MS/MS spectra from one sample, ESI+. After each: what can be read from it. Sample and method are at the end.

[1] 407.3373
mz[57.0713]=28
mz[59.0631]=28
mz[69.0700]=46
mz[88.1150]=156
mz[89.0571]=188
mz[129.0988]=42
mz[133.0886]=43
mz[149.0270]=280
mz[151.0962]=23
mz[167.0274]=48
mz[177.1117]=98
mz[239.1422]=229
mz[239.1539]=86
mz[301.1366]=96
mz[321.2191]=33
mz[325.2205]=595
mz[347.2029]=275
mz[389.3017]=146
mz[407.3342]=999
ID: Ion formula C22H47O6+; adduct and structure open. A better scan would help confirm this. Retention 107 s.

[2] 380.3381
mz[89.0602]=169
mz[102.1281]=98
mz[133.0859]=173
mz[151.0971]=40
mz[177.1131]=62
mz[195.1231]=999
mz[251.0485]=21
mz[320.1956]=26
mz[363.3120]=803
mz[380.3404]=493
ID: Likely 3,6,9,12-Tetraoxatetracosan-1-ol, CCCCCCCCCCCCOCCOCCOCCOCCO or a close isomer (C20H42O5, [M+NH4]+). (p = 0.79). Retention 107 s.
Possible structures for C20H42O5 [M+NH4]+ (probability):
3,6,9,12-Tetraoxatetracosan-1-ol, CCCCCCCCCCCCOCCOCCOCCOCCO, p=79%
2-[2-[2-[2-(3-methylundecoxy)ethoxy]ethoxy]ethoxy]ethanol, CCCCCCCCC(C)CCOCCOCCOCCOCCO, p=4%
other, p=17%
Fragment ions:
380.3404 C20H46NO5+ precursor
195.1231 C8H19O5+ (C12H27N lost)

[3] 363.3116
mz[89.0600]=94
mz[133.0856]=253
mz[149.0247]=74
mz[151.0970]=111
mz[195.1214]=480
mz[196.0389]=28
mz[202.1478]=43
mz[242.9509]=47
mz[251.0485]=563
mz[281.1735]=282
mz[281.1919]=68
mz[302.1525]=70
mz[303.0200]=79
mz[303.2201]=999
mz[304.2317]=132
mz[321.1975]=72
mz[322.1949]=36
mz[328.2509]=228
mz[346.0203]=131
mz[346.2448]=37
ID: Ion formula C20H43O5+; adduct and structure open. A better scan would help confirm this. Retention 109 s.

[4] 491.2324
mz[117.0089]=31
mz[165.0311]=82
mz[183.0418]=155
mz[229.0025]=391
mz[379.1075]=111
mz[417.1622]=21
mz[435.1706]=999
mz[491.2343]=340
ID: Ion formula probably C23H41O7P2+. Likely class: Benzene and substituted derivatives. (p = 0.59). Retention 105 s.
Fragment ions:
491.2343 C23H41O7P2+ precursor
435.1706 C19H33O7P2+ (C4H8 lost)
379.1075 C15H25O7P2+ (C8H16 lost)
229.0025 C5H11O6P2+
165.0311 C5H10O4P+

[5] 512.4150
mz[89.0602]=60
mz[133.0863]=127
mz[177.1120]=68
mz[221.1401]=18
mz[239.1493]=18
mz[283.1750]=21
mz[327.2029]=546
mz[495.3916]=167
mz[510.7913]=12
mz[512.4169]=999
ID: Ion formula probably C26H58NO8+. A better scan would help confirm this. Retention 97 s.

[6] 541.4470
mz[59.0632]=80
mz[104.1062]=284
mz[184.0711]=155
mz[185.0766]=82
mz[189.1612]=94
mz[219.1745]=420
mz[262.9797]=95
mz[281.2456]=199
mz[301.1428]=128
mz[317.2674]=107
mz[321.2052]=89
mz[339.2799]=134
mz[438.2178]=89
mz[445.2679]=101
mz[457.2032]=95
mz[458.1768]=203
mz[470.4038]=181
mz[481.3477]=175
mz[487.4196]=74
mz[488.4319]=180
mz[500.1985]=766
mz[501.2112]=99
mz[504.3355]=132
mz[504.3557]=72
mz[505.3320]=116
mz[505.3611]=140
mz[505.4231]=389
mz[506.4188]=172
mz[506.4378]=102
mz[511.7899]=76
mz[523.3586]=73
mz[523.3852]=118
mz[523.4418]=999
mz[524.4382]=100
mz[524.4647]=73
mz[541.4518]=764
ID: Ion formula C32H61O6+; adduct and structure open. A better scan would help confirm this. Retention 105 s.

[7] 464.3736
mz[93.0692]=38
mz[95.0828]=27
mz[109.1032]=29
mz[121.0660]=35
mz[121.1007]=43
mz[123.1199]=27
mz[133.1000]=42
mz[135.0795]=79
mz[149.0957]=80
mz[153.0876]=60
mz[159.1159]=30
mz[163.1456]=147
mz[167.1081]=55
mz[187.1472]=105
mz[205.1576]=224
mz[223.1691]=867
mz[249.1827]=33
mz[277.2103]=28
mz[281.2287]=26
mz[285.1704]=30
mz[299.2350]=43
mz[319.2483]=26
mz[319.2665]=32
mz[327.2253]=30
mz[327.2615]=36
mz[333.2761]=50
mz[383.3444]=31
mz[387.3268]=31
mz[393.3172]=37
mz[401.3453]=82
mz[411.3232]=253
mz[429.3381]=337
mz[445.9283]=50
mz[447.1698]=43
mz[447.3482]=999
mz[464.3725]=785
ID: Ion formula probably C28H50NO4+. Another ion of the same compound would help confirm this. Retention 94 s.

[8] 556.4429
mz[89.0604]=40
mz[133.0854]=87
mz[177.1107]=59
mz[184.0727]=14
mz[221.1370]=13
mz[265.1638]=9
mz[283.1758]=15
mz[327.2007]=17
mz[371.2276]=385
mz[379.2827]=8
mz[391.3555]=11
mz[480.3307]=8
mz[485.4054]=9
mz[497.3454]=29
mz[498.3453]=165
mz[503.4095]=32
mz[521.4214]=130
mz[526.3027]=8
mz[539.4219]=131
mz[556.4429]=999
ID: [M+NH4]+ of C28H58O9; a weak lead is Octaethylene glycol monododecyl ether, CCCCCCCCCCCCOCCOCCOCCOCCOCCOCCOCCOCCO or something close to it. Likely class: Organooxygen compounds. (p = 0.60). Retention 93 s.
Possible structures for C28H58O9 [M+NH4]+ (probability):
Octaethylene glycol monododecyl ether, CCCCCCCCCCCCOCCOCCOCCOCCOCCOCCOCCOCCO, p=60%
CCCCCCCCCCC(C)OCCOCCOCCOCCOCCOCCOCCOCCO (in silico), p=3%
other, p=37%
Fragment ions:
556.4429 C28H62NO9+ precursor
371.2276 C16H35O9+ (C12H27N lost)
327.2007 C14H31O8+
177.1107 C8H17O4+
133.0854 C6H13O3+
89.0604 C4H9O2+

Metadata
Organism listed for the study: Homo sapiens
Neuropathy: no neuropathy
Method: reversed-phase LC-MS QTOF positive mode
Clinical group: Pre-diabetic
Study: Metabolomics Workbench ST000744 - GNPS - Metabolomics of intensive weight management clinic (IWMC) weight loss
